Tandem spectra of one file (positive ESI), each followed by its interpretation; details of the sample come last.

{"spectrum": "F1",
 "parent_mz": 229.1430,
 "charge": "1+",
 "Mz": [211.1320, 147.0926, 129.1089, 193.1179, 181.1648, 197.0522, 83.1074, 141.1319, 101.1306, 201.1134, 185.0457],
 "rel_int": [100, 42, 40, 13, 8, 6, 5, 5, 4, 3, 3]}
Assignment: Ion formula probably C12H21O4+. This scan alone may not settle the call. tR 9.7 min.
Peak formulas, by exact mass: m/z 211.1320 C12H19O3+

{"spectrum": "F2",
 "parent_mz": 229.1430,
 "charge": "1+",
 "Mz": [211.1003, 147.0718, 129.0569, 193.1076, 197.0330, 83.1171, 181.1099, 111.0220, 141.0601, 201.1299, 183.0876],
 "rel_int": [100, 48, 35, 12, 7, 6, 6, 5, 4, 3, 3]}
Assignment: Ion formula probably C12H21O4+. This scan alone may not settle the call. Much of the strong signal is not assigned to this ion. tR 9.7 min.

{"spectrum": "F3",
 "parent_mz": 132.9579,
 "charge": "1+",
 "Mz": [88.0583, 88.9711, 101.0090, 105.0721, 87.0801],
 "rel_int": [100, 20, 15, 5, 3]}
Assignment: Reads as inorganic or metal-containing ion. This scan alone may not settle the call. tR 9.7 min.

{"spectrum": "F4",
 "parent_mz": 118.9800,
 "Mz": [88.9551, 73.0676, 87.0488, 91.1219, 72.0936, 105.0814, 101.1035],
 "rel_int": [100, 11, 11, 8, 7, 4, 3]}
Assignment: Reads as inorganic or metal-containing ion. This scan alone may not settle the call. tR 9.7 min.

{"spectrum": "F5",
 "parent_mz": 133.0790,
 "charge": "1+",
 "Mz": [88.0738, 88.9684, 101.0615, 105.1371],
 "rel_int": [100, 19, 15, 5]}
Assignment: Ion formula probably C5H13N2S+. This scan alone may not settle the call. Much of the strong signal is not assigned to this ion. tR 9.7 min.

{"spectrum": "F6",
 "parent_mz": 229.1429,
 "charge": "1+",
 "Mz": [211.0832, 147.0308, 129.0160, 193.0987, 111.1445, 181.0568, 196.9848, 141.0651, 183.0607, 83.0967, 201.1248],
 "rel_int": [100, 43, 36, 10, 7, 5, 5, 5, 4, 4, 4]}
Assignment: Ion formula probably C12H21O4+. This scan alone may not settle the call. Much of the strong signal is not assigned to this ion. tR 9.7 min.

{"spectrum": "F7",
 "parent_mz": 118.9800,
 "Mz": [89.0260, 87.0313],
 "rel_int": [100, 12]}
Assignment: Reads as inorganic or metal-containing ion. This scan alone may not settle the call. tR 9.7 min.

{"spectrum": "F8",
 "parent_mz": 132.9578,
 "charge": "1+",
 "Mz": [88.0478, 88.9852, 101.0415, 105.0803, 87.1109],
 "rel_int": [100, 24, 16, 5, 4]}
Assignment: Reads as inorganic or metal-containing ion. This scan alone may not settle the call. tR 9.7 min.

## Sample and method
Organism or sample type: Homo sapiens
MS platform: LTQ Orbitrap Velos (Thermo Scientific)
Run details: material: maternal plasma
Data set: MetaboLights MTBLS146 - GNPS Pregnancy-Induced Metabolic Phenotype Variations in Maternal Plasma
Tags: Homo sapiens
